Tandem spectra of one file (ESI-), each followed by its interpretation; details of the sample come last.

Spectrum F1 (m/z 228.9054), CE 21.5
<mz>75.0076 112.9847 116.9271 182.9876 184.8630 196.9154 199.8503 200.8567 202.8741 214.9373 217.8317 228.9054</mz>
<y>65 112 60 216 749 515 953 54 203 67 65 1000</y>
Likely inorganic or metal-containing ion. (p = 0.80) The spectrum may be mixed. Observed at 39.9 min.

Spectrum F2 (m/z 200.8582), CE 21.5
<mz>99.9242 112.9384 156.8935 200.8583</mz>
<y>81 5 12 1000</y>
Likely inorganic or metal-containing ion. A better scan would help confirm this. (p = 0.78). Observed at 40.0 min.

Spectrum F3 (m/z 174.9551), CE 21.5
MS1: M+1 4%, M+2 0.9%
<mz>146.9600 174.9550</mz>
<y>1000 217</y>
Likely inorganic or metal-containing ion. (p = 0.80). Observed at 40.0 min.

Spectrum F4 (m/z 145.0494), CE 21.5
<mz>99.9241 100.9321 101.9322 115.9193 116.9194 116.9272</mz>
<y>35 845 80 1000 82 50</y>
Likely inorganic or metal-containing ion. (p = 0.80) The spectrum may be mixed. Observed at 40.0 min.

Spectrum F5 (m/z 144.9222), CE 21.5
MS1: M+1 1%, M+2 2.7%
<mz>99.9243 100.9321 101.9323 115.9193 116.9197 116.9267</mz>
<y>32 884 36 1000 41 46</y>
Likely inorganic or metal-containing ion. (p = 0.80). Observed at 39.9 min.

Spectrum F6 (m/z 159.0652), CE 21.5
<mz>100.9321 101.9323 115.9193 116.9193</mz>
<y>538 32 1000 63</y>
Likely inorganic or metal-containing ion. (p = 0.80) The spectrum may be mixed. Observed at 39.9 min.

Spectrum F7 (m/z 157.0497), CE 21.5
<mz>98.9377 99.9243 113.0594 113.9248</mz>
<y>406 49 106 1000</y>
Likely inorganic or metal-containing ion. (p = 0.80) The spectrum may be mixed. Observed at 39.9 min.

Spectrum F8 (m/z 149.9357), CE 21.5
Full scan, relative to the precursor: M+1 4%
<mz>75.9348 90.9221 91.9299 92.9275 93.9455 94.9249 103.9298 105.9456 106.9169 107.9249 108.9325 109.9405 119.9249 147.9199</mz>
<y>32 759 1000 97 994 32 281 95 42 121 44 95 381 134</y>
Likely inorganic or metal-containing ion. (p = 0.80). Observed at 39.9 min.

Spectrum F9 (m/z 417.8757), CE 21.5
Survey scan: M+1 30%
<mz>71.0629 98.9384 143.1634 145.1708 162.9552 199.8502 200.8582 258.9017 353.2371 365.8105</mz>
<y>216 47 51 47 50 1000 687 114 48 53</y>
Likely inorganic or metal-containing ion. (p = 0.80). Observed at 39.9 min.

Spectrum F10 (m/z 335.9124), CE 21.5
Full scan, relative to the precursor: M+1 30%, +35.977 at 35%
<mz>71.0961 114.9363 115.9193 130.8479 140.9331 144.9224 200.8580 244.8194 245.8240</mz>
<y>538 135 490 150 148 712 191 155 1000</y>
Likely inorganic or metal-containing ion. (p = 0.80). Observed at 39.9 min.

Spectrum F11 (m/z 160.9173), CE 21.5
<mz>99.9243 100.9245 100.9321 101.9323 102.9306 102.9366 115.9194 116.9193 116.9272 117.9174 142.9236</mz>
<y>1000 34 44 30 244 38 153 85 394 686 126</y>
Likely inorganic or metal-containing ion. (p = 0.80) The spectrum may be mixed. Observed at 39.9 min.

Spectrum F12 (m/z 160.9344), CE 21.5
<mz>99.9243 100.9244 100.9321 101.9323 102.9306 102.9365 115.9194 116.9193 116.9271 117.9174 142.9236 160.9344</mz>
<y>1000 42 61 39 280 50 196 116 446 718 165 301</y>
Likely inorganic or metal-containing ion. (p = 0.80) The spectrum may be mixed. Observed at 40.0 min.

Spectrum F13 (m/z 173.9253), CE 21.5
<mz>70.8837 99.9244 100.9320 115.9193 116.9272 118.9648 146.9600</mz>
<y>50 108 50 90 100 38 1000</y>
Likely inorganic or metal-containing ion. (p = 0.80). Observed at 39.9 min.

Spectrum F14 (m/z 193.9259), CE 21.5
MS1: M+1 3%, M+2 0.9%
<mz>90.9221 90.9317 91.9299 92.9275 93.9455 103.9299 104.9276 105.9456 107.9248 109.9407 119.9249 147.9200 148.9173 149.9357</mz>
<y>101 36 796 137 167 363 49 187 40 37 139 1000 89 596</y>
Likely inorganic or metal-containing ion. (p = 0.80). Observed at 39.9 min.

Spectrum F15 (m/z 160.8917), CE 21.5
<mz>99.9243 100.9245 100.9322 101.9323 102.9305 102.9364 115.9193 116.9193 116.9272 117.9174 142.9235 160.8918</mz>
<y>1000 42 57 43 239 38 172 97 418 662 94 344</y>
Likely inorganic or metal-containing ion. (p = 0.80) The spectrum may be mixed. Observed at 39.9 min.

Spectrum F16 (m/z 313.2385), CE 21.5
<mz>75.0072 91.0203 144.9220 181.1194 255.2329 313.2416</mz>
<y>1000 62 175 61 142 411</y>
Ion C18H33O4-, likely [M-H]- of C18H34O4; structure open. Some main peaks are unassigned, so the spectrum may be mixed. Observed at 39.9 min.

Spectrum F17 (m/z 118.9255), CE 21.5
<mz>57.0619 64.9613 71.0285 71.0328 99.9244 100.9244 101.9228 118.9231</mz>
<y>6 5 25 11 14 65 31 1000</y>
Likely inorganic or metal-containing ion. (p = 0.80) The spectrum may be mixed. Observed at 39.9 min.

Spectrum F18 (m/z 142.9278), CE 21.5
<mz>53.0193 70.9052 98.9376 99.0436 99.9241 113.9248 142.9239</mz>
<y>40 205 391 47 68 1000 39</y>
Likely inorganic or metal-containing ion. (p = 0.80). Observed at 39.9 min.

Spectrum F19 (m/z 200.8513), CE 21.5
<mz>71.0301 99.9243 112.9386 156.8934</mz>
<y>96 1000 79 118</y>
Likely inorganic or metal-containing ion. A better scan would help confirm this. (p = 0.78) The spectrum may be mixed. Observed at 40.0 min.

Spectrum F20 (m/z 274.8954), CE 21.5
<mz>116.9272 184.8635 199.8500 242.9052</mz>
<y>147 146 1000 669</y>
Likely inorganic or metal-containing ion. (p = 0.80). Observed at 39.9 min.

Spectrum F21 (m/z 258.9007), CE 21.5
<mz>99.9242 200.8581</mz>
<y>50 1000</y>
Likely inorganic or metal-containing ion. A better scan would help confirm this. (p = 0.78). Observed at 40.0 min.

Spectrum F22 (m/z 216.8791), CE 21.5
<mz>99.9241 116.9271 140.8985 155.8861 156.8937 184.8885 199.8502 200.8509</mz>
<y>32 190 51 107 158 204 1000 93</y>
Likely inorganic or metal-containing ion. (p = 0.80) The spectrum may be mixed. Observed at 39.9 min.

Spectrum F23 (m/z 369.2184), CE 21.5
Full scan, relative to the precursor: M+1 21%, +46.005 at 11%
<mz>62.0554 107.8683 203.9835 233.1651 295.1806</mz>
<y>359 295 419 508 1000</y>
<assignment>"" "" "" "C14H21N2O- (C8H8O2 lost)" "C19H23N2O- (C3H6O2 lost)"</assignment>
Best ion formula, uncertain: C22H29N2O3-. (p = 0.62). Observed at 39.9 min.

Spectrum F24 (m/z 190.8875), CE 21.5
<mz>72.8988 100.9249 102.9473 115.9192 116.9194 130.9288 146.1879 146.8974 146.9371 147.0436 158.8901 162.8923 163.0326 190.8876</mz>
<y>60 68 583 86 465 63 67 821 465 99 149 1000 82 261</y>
Likely inorganic or metal-containing ion. (p = 0.80) The spectrum may be mixed. Observed at 39.9 min.

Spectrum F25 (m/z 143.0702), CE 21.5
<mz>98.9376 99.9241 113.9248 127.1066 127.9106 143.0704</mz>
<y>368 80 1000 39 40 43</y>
Likely inorganic or metal-containing ion. (p = 0.80) The spectrum may be mixed. Observed at 39.9 min.

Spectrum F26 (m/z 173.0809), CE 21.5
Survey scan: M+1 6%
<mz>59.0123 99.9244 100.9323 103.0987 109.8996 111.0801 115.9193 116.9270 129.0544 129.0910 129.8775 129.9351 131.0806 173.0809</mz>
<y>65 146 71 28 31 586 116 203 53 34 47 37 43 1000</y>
Likely inorganic or metal-containing ion. A better scan would help confirm this. (p = 0.78). Observed at 39.9 min.

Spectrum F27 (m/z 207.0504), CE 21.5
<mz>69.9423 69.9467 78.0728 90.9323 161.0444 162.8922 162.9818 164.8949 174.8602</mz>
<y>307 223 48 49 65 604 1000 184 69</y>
Likely inorganic or metal-containing ion. (p = 0.80) The spectrum may be mixed. Observed at 39.9 min.

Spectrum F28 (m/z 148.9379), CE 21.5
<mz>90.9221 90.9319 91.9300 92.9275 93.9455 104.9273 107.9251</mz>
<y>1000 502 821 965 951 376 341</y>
Likely inorganic or metal-containing ion. (p = 0.80) The spectrum may be mixed. Observed at 39.9 min.

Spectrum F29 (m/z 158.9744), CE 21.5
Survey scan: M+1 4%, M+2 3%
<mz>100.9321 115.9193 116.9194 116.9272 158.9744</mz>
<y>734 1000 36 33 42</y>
Likely inorganic or metal-containing ion. (p = 0.80). Observed at 39.9 min.

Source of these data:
Source: Solanum lycopersicum
Mass spectrometer: Thermo Q Exactive Plus Orbitrap
Material: roots
Extract: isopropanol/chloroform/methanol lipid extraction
Strain: Moneymaker
Treatment: hypoxia (48 h waterlogging)
Method: C30 reversed phase, negative mode
Sample: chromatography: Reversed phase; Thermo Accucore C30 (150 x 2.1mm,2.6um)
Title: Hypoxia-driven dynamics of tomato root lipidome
